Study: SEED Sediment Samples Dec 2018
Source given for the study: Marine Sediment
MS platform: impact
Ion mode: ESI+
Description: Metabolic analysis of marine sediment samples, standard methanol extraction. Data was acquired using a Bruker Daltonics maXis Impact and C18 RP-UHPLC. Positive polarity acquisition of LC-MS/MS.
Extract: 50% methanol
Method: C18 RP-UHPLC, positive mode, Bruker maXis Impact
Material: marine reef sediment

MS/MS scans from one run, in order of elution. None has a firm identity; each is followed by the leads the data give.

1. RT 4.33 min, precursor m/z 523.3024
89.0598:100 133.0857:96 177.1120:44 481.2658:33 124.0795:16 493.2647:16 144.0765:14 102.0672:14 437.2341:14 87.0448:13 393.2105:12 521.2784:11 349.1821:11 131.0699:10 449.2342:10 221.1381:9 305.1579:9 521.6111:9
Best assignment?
By mass alone: 144.0765 C5H10N3O2+, 133.0857 C6H13O3+, 131.0699 C6H11O3+, 89.0598 C4H9O2+.

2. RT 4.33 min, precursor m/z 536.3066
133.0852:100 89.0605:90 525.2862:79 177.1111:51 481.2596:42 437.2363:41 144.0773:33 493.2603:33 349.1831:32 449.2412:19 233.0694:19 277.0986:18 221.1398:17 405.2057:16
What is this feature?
Tentative composition C23H47NNaO11+. This ion alone may not settle the call.
Peak formulas, by exact mass: m/z 493.2603 C21H42NaO11+ (C2H5N lost) | m/z 437.2363 C18H38NaO10+ (C5H9NO lost) | m/z 349.1831 C14H30NaO8+ (C9H17NO3 lost) | m/z 133.0852 C6H13O3+ | m/z 89.0605 C4H9O2+

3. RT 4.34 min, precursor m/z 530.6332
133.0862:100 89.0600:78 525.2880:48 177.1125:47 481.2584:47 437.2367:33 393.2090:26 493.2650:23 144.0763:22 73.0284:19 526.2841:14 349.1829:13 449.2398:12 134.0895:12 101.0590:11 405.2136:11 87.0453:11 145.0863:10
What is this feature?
By mass alone: 145.0863 C7H13O3+, 144.0763 C5H10N3O2+, 133.0862 C6H13O3+, 89.0600 C4H9O2+, 73.0284 C3H5O2+.

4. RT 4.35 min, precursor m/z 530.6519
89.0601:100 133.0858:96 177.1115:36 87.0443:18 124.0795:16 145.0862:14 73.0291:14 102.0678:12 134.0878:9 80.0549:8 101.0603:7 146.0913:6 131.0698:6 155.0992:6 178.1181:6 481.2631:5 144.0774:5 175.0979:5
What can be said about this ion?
By mass alone: 145.0862 C7H13O3+, 133.0858 C6H13O3+, 89.0601 C4H9O2+, 87.0443 C4H7O2+.

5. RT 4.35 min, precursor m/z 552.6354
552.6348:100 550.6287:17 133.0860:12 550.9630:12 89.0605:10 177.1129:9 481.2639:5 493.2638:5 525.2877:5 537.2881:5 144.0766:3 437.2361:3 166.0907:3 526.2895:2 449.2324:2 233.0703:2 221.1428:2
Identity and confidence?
By mass alone: 144.0766 C5H10N3O2+, 133.0860 C6H13O3+.

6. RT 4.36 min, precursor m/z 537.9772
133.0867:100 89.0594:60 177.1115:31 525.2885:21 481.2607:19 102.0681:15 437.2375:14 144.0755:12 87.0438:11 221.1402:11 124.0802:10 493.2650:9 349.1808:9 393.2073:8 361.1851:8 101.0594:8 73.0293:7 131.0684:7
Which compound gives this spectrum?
By mass alone: 101.0594 C5H9O2+, 89.0594 C4H9O2+, 87.0438 C4H7O2+.

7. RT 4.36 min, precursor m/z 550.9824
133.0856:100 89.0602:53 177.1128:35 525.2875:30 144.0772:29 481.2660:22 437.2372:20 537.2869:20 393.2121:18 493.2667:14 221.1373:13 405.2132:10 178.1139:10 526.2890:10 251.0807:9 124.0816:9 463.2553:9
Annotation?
By mass alone: 133.0856 C6H13O3+, 89.0602 C4H9O2+.

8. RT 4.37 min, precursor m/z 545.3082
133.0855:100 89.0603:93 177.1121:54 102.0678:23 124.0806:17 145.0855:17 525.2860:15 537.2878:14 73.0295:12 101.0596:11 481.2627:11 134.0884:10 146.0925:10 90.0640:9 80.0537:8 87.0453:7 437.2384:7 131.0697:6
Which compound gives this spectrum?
By mass alone: 146.0925 C5H12N3O2+, 145.0855 C7H13O3+, 101.0596 C5H9O2+.

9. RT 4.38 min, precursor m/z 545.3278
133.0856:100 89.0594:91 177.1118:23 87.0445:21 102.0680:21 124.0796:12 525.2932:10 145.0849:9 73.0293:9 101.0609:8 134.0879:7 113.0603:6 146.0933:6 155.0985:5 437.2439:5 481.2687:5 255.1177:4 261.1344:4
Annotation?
By mass alone: 133.0856 C6H13O3+, 89.0594 C4H9O2+, 87.0445 C4H7O2+.

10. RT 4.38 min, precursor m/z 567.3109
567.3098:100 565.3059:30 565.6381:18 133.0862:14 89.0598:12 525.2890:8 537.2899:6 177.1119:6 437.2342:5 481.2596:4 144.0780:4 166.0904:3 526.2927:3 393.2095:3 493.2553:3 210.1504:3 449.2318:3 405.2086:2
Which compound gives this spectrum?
By mass alone: 133.0862 C6H13O3+, 89.0598 C4H9O2+.

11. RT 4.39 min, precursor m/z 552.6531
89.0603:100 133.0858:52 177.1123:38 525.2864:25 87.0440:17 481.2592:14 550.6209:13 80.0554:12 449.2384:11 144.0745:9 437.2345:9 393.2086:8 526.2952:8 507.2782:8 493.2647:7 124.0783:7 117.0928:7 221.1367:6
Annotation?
By mass alone: 133.0858 C6H13O3+, 87.0440 C4H7O2+.

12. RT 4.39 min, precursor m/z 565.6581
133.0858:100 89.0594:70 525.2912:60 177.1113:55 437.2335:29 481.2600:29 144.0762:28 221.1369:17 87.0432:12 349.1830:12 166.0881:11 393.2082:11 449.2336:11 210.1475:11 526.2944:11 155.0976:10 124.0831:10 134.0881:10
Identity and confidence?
By mass alone: 144.0762 C5H10N3O2+, 133.0858 C6H13O3+, 89.0594 C4H9O2+.

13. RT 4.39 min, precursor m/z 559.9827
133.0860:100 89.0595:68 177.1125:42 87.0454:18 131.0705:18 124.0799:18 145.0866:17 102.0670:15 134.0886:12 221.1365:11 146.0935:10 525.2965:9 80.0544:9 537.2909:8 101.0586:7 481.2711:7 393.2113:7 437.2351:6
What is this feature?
By mass alone: 133.0860 C6H13O3+, 131.0705 C6H11O3+, 89.0595 C4H9O2+.

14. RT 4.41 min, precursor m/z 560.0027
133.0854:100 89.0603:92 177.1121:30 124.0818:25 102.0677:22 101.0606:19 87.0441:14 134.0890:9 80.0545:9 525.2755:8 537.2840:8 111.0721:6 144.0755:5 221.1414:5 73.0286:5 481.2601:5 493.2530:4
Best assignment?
By mass alone: 89.0603 C4H9O2+, 87.0441 C4H7O2+.

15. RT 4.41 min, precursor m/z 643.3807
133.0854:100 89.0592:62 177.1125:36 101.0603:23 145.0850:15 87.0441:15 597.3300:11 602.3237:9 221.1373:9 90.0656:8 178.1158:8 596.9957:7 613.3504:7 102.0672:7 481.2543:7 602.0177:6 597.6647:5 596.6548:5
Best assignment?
Tentative composition C32H55N2O11+. The call may need more than this one scan.
Peak formulas, by exact mass: m/z 481.2543 C24H37N2O8+ (C8H18O3 lost) | m/z 177.1125 C8H17O4+ | m/z 145.0850 C7H13O3+ | m/z 133.0854 C6H13O3+ | m/z 101.0603 C5H9O2+ | m/z 89.0592 C4H9O2+ | m/z 87.0441 C4H7O2+
Ranked candidates for C32H51NO11 [M+NH4]+: Glycochenodeoxycholic acid 3-glucuronide, CC(CCC(=O)NCC(=O)O)C1CCC2C3C(O)CC4CC(OC5OC(C(=O)O)C(O)C(O)C5O)CCC4(C)C3CCC12C (18%) | none of these (82%)

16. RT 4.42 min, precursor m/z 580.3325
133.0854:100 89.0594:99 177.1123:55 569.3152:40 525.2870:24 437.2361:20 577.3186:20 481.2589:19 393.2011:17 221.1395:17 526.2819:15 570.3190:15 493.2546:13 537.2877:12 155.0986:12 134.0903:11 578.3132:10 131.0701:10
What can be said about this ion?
By mass alone: 131.0701 C6H11O3+, 89.0594 C4H9O2+.

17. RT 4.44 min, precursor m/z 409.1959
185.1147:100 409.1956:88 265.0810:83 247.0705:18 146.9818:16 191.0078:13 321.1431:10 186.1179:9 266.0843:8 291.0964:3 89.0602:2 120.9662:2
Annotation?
Tentatively bis[2-(2-butoxyethoxy)ethyl] hydrogen phosphate, CCCCOCCOCCOP(=O)(O)OCCOCCOCCCC (C16H35O8P, [M+Na]+). Likely class: Organic phosphoric acids and derivatives.
Peak formulas, by exact mass: m/z 409.1956 C16H35NaO8P+ (precursor) | m/z 321.1431 C12H27NaO6P+ (C4H8O2 lost) | m/z 265.0810 C8H19NaO6P+ (C8H16O2 lost) | m/z 247.0705 C8H17NaO5P+ (C8H18O3 lost) | m/z 191.0078 C4H9NaO5P+ | m/z 185.1147 C8H18NaO3+ | m/z 146.9818 C2H5NaO4P+
Ranked candidates for C16H35O8P [M+Na]+: bis[2-(2-butoxyethoxy)ethyl] hydrogen phosphate, CCCCOCCOCCOP(=O)(O)OCCOCCOCCCC (69%) | none of these (31%)

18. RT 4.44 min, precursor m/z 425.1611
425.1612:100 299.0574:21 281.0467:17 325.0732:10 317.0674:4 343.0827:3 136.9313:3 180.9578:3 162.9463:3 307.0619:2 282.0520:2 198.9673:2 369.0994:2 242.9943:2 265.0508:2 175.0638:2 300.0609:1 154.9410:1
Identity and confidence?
Likely metal adduct ion.

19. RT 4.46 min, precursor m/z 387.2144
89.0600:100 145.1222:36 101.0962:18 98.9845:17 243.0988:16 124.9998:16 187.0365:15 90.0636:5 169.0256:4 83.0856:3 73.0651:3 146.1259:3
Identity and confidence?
Likely bis[2-(2-butoxyethoxy)ethyl] hydrogen phosphate, CCCCOCCOCCOP(=O)(O)OCCOCCOCCCC (C16H35O8P, [M+H]+). Likely class: Organic phosphoric acids and derivatives.
Peak formulas, by exact mass: m/z 243.0988 C8H20O6P+ (piece *OP(=O)(O)OCCOCCOCCCC) | m/z 187.0365 C4H12O6P+ | m/z 169.0256 C4H10O5P+ | m/z 145.1222 C8H17O2+ (piece *CCOCCOCCCC) | m/z 124.9998 C2H6O4P+ | m/z 101.0962 C6H13O+ (piece *CCOCCCC) | m/z 98.9845 H4O4P+ | m/z 89.0600 C4H9O2+
Ranked candidates for C16H35O8P [M+H]+: bis[2-(2-butoxyethoxy)ethyl] hydrogen phosphate, CCCCOCCOCCOP(=O)(O)OCCOCCOCCCC (70%) | none of these (30%)

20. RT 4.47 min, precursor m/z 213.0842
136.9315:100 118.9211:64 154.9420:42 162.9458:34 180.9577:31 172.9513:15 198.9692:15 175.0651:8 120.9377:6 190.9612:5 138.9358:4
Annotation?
Likely inorganic or metal-containing ion.

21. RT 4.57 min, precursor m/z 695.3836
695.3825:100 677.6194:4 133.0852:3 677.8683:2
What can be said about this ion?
Ion formula C31H60NaO15+; adduct and structure open. This ion alone may not settle the call.

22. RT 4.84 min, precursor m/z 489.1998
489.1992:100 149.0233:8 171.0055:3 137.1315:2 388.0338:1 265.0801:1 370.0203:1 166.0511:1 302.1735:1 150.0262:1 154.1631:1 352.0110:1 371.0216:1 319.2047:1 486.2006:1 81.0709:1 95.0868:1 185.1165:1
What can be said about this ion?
Tentative composition C26H30N2NaO6+. This scan alone may not settle the call.
Peak formulas, by exact mass: m/z 489.1992 C26H30N2NaO6+ (precursor) | m/z 319.2047 C23H27O+ (C3H3N2NaO5 lost) | m/z 302.1735 C16H25NNaO3+ (C10H5NO3 lost) | m/z 265.0801 C10H14N2NaO5+ | m/z 185.1165 C10H17O3+ | m/z 166.0511 C9H7N2Na+• | m/z 149.0233 C8H5O3+ | m/z 137.1315 C10H17+

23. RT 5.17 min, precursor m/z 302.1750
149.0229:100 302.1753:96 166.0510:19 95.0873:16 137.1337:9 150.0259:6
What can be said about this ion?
Tentative formulas, best first: C18H24NO3+ (42% of fragment height).

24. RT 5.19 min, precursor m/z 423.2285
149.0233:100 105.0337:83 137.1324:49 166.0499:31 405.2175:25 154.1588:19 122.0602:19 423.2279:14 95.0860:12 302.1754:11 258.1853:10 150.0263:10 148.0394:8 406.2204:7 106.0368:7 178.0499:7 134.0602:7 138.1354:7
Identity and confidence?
C25H31N2O4+; most likely C25H30N2O4 as [M+H]+. No structure assigned. Likely class: Benzene and substituted derivatives.
Peak formulas, by exact mass: m/z 423.2279 C25H31N2O4+ (precursor) | m/z 405.2175 C25H29N2O3+ (H2O lost) | m/z 302.1754 C18H24NO3+ (C7H7NO lost) | m/z 258.1853 C17H24NO+ (C8H7NO3 lost) | m/z 178.0499 C9H8NO3+ | m/z 166.0499 C8H8NO3+ | m/z 154.1588 C10H20N+ | m/z 149.0233 C8H5O3+ | m/z 148.0394 C8H6NO2+ | m/z 137.1324 C10H17+ | m/z 134.0602 C8H8NO+ | m/z 122.0602 C7H8NO+ | m/z 105.0337 C7H5O+ | m/z 95.0860 C7H11+

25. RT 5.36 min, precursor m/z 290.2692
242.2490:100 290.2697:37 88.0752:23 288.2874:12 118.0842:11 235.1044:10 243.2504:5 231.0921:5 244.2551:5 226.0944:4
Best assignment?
Tentative composition C16H36NO3+.
